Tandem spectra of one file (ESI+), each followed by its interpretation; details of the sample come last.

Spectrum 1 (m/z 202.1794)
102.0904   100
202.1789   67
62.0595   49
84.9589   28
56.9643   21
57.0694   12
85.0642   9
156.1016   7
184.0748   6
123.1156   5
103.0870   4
Likely 4-Hydroxy-1-(2-hydroxyethyl)-2,2,6,6-tetramethylpiperidine, CC1(C)CC(O)CC(C)(C)N1CCO (C11H23NO2, [M+H]+). (p = 0.76). Retention 3.5 min.
Assigned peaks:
- m/z 57.0694 C4H9+
- m/z 62.0595 C2H8NO+
- m/z 85.0642 C5H9O+
- m/z 102.0904 C5H12NO+
- m/z 123.1156 C9H15+ loss of C2H9NO2
- m/z 202.1789 C11H24NO2+ (precursor)
Ranked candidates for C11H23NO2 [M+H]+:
- 4-Hydroxy-1-(2-hydroxyethyl)-2,2,6,6-tetramethylpiperidine, CC1(C)CC(O)CC(C)(C)N1CCO, p=0.76
- 1-(2-hydroxyethyl)-2,2,5,6-tetramethylpiperidin-4-ol, CC1C(O)CC(C)(C)N(CCO)C1C, p=0.04
- 1-(2-hydroxyethyl)-2,2,5,5-tetramethylpiperidin-4-ol, CC1(C)CN(CCO)C(C)(C)CC1O, p=0.04
- not listed, p=0.16

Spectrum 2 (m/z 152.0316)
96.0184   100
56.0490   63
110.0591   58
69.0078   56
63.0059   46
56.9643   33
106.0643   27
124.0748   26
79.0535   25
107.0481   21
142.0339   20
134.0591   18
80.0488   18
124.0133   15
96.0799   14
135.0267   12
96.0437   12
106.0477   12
Fragments with one fitting formula: 96.0437 C5H6NO+, 96.0184 C3H2N3O+, 80.0488 C5H6N+, 56.0490 C3H6N+. Retention 1.8 min.

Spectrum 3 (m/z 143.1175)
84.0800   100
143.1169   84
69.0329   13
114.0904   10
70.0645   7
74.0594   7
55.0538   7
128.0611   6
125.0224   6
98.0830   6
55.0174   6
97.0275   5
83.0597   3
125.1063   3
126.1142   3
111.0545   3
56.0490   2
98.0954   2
C7H15N2O+; most likely C7H14N2O as [M+H]+. No structure assigned. (p = 0.72). Retention 1.5 min.
Assigned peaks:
- m/z 55.0174 C3H3O+ loss of C4H12N2
- m/z 55.0538 C4H7+ loss of C3H8N2O
- m/z 69.0329 C4H5O+ loss of C3H10N2
- m/z 70.0645 C4H8N+ loss of C3H7NO
- m/z 74.0594 C3H8NO+ loss of C4H7N
- m/z 84.0800 C5H10N+ loss of C2H5NO
- m/z 114.0904 C6H12NO+ loss of CH3N
- m/z 143.1169 C7H15N2O+ (precursor)

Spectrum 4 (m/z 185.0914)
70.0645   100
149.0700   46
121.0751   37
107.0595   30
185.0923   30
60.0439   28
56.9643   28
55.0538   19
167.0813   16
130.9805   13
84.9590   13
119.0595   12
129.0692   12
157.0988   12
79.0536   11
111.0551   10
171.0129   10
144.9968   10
C8H13N2O3+; most likely C8H12N2O3 as [M+H]+. No structure assigned. (p = 0.85). Retention 3.7 min.
Assigned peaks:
- m/z 55.0538 C4H7+
- m/z 60.0439 C2H6NO+
- m/z 70.0645 C4H8N+
- m/z 79.0536 C6H7+
- m/z 107.0595 C6H7N2+ loss of C2H6O3
- m/z 111.0551 C5H7N2O+ loss of C3H6O2
- m/z 119.0595 C7H7N2+ loss of CH6O3
- m/z 121.0751 C7H9N2+ loss of CH2O2 + H2O
- m/z 149.0700 C8H9N2O+ loss of 2 H2O
- m/z 185.0923 C8H13N2O3+ (precursor)
Ranked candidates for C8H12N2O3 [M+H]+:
- O=C1NC(CO)C(=O)N2CCCC12, p=0.41
- O=C1C(CO)NC(=O)N2CCCC12, p=0.03
- not listed, p=0.56

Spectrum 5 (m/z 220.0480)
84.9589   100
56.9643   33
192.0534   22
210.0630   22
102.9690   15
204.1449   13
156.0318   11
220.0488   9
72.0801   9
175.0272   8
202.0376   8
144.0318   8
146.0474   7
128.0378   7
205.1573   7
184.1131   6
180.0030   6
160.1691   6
Probably not a sample metabolite as such: calcium adduct ion, CaC6H14NO5+. (p = 0.75). Retention 1.6 min.

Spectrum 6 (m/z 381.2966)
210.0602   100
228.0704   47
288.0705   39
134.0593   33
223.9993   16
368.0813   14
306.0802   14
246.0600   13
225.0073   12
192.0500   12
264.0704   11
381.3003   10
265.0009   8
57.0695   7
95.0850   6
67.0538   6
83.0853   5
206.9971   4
Ion formula C21H42NaO4+; adduct and structure open. This ion alone may not settle the call. Some main peaks are unassigned, so the spectrum may be mixed. Retention 4.6 min.

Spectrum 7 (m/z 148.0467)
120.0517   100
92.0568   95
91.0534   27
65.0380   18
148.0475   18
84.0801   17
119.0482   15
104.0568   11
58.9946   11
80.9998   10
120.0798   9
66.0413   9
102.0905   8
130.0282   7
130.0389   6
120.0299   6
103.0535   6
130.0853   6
Precursor loses CO to 120.0517, CO2 to 104.0568. Retention 3.0 min.

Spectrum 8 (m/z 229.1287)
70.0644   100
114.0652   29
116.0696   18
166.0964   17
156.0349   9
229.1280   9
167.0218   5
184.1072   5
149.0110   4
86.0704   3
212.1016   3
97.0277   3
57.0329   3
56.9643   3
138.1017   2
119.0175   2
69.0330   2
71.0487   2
Likely CC1NC(=NCCCC(N)C(=O)O)N=C1O (C9H16N4O3, [M+H]+). Class: Carboxylic acids and derivatives. (p = 0.86). Retention 1.2 min.
Assigned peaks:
- m/z 70.0644 C4H8N+
- m/z 114.0652 C4H8N3O+
- m/z 116.0696 C5H10NO2+
- m/z 166.0964 C8H12N3O+ loss of CH5NO2
- m/z 184.1072 C8H14N3O2+ loss of CH3NO
- m/z 229.1280 C9H17N4O3+ (precursor)
Ranked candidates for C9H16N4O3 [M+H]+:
- CC1NC(=NCCCC(N)C(=O)O)N=C1O, p=0.86
- not listed, p=0.14

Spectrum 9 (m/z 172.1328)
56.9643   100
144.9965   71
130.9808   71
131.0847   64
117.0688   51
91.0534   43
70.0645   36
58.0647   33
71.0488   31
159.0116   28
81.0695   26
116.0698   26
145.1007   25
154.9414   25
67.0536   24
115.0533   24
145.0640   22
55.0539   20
Ion formula probably C9H18NO2+. Some main peaks are unassigned, so the spectrum may be mixed. Retention 1.6 min.

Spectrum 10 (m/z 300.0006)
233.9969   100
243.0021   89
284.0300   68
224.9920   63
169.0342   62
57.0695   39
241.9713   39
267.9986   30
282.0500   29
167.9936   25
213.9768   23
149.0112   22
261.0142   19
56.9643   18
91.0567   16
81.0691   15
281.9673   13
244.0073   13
Fragments with one fitting formula: 81.0691 C6H9+, 57.0695 C4H9+. Retention 2.4 min.

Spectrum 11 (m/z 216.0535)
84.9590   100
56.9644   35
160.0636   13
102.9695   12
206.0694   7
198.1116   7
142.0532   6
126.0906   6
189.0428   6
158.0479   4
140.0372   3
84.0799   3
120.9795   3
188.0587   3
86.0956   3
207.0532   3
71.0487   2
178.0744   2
Probably not a sample metabolite as such: calcium adduct ion, CaC7H14NO4+. (p = 0.66). Retention 2.8 min.

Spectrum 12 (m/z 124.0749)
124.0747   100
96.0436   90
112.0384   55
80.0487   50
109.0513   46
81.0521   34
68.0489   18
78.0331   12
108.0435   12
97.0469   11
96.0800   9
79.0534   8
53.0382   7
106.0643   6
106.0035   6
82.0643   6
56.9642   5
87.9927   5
C7H10NO+; most likely C7H9NO as [M+H]+. No structure assigned. (p = 0.71). Retention 1.7 min.
Assigned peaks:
- m/z 53.0382 C4H5+ loss of C3H5NO
- m/z 68.0489 C4H6N+ loss of C3H4O
- m/z 78.0331 C5H4N+ loss of C2H6O
- m/z 79.0534 C6H7+ loss of CH3NO
- m/z 80.0487 C5H6N+ loss of C2H4O
- m/z 82.0643 C5H8N+ loss of C2H2O
- m/z 96.0436 C5H6NO+ loss of C2H4
- m/z 96.0800 C6H10N+ loss of CO
- m/z 106.0643 C7H8N+ loss of H2O
- m/z 108.0435 C6H6NO+ loss of CH4
- m/z 109.0513 C6H7NO+•
- m/z 124.0747 C7H10NO+ (precursor)

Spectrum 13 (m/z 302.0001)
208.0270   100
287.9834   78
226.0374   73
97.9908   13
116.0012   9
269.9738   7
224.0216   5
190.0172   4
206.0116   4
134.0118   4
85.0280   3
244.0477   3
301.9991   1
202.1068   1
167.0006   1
No annotation. Retention 5.1 min.

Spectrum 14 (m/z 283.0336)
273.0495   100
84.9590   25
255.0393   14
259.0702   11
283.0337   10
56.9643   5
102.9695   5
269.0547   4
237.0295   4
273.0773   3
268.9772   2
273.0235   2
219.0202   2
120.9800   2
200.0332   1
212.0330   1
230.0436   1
Probably not a sample metabolite as such: calcium adduct ion, CaC8H11N4O5+. (p = 0.64). Retention 6.1 min.

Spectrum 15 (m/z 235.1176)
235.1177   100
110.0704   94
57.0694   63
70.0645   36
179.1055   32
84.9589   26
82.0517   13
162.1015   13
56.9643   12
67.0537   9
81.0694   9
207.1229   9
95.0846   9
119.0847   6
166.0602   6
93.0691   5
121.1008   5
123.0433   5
Likely Cyclo(his-pro), O=C1C(Cc2cnc[nH]2)N=C(O)C2CCCN12 (C11H14N4O2, [M+H]+). Class: Carboxylic acids and derivatives. (p = 0.71). Retention 3.0 min.
Assigned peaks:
- m/z 57.0694 C4H9+
- m/z 67.0537 C5H7+
- m/z 70.0645 C4H8N+ pyrrolinium (proline/pyrrolidine immonium)
- m/z 81.0694 C6H9+
- m/z 93.0691 C7H9+
- m/z 95.0846 C7H11+
- m/z 110.0704 C5H8N3+ histidine immonium
- m/z 119.0847 C9H11+
- m/z 121.1008 C9H13+
- m/z 123.0433 C7H7O2+
- m/z 162.1015 C9H12N3+ loss of C2H3NO2
- m/z 166.0602 C7H8N3O2+ loss of C4H7N
- m/z 207.1229 C10H15N4O+ loss of CO
- m/z 235.1177 C11H15N4O2+ (precursor)
Ranked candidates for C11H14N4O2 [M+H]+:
- Cyclo(his-pro), O=C1C(Cc2cnc[nH]2)N=C(O)C2CCCN12, p=0.71
- not listed, p=0.29

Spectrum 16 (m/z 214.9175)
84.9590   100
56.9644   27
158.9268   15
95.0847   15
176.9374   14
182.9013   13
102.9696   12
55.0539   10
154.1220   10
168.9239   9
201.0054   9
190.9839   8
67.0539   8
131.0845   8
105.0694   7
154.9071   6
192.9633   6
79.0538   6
Unassigned. Retention 4.9 min.

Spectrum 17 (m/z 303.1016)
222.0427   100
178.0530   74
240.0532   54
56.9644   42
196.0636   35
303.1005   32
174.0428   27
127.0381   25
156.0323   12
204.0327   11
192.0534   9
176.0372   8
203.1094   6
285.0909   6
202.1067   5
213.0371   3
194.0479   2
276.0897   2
Probably not a sample metabolite as such: calcium adduct ion, CaC14H19N2O3+. (p = 0.52). Retention 5.0 min.

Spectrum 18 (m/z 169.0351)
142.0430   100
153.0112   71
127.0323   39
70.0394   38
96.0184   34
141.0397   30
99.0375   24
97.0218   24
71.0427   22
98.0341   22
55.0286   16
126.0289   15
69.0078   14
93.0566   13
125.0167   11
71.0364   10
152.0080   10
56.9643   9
Ion formula C5H5N4O3+; adduct and structure open. Some main peaks are unassigned, so the spectrum may be mixed. Retention 1.8 min.

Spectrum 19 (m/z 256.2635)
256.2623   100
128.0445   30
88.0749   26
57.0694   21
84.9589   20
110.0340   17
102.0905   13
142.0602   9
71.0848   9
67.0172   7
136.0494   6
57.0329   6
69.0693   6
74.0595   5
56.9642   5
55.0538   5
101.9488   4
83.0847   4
Ion formula probably C16H34NO+. This scan alone may not settle the call. Retention 4.9 min.

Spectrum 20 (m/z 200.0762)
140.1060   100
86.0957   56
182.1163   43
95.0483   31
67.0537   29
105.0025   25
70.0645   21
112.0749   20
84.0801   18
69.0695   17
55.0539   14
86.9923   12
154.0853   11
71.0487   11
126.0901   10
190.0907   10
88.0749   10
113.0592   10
Fragments with one fitting formula: 126.0901 C7H12NO+. Retention 3.1 min.

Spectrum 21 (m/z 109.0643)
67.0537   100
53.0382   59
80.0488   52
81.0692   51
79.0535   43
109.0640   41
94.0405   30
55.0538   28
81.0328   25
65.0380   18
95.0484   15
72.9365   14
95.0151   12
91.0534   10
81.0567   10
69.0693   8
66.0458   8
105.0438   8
C7H9O+; most likely C7H8O as [M+H]+. No structure assigned. (p = 0.84). Retention 4.4 min.
Assigned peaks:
- m/z 53.0382 C4H5+ loss of C3H4O
- m/z 55.0538 C4H7+ loss of C3H2O
- m/z 65.0380 C5H5+ loss of C2H4O
- m/z 67.0537 C5H7+ loss of C2H2O
- m/z 79.0535 C6H7+ loss of CH2O
- m/z 81.0328 C5H5O+ loss of C2H4
- m/z 81.0692 C6H9+ loss of CO
- m/z 91.0534 C7H7+ loss of H2O
- m/z 94.0405 C6H6O+•
- m/z 95.0484 C6H7O+ loss of CH2
- m/z 109.0640 C7H9O+ (precursor)

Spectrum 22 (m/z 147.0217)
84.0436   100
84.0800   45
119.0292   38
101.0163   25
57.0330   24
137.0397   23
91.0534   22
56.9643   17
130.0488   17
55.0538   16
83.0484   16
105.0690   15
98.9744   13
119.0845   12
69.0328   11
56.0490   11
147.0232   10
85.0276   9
Precursor loses CH2O2 to 101.0163. Fragments with one fitting formula: 85.0276 C4H5O2+, 84.0436 C4H6NO+, 83.0484 C5H7O+, 69.0328 C4H5O+, 57.0330 C3H5O+, 56.0490 C3H6N+, 55.0538 C4H7+. Retention 1.2 min.

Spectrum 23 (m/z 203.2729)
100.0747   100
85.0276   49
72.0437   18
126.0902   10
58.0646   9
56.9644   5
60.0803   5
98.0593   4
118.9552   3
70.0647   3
Unassigned. Retention 1.7 min.

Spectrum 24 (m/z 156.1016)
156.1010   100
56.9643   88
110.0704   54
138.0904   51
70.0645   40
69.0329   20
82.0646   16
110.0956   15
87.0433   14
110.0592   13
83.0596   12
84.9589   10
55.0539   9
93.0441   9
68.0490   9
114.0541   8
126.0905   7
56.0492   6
Ion formula C8H14NO2+; adduct and structure open. (p = 0.99). Retention 1.5 min.
Assigned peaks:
- m/z 55.0539 C4H7+
- m/z 56.0492 C3H6N+
- m/z 68.0490 C4H6N+ loss of C4H8O2
- m/z 69.0329 C4H5O+ loss of C4H9NO
- m/z 70.0645 C4H8N+ loss of C4H6O2
- m/z 82.0646 C5H8N+ loss of C3H6O2
- m/z 87.0433 C4H7O2+ loss of C4H7N
- m/z 110.0592 C6H8NO+ loss of C2H6O
- m/z 110.0956 C7H12N+ loss of CH2O2
- m/z 114.0541 C5H8NO2+ loss of C3H6
- m/z 126.0905 C7H12NO+ loss of CH2O
- m/z 138.0904 C8H12NO+ loss of H2O
- m/z 156.1010 C8H14NO2+ (precursor)

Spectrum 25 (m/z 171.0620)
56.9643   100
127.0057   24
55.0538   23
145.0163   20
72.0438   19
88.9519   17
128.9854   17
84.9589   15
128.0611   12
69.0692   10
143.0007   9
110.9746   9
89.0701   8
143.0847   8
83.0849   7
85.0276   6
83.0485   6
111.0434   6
Ion formula probably C6H12NaO4+. Some main peaks are unassigned, so the spectrum may be mixed. Retention 4.2 min.

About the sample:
Source: Homo sapiens
Mass spectrometer: Orbitrap Fusion Lumos
Preparation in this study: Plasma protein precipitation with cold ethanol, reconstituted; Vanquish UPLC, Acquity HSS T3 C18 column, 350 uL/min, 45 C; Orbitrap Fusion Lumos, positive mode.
Sample metadata: material: plasma (NIST RM 8231 suite); method: C18 HSS T3, positive mode; extract: cold ethanol protein precipitation; group: suite 2 material B
Data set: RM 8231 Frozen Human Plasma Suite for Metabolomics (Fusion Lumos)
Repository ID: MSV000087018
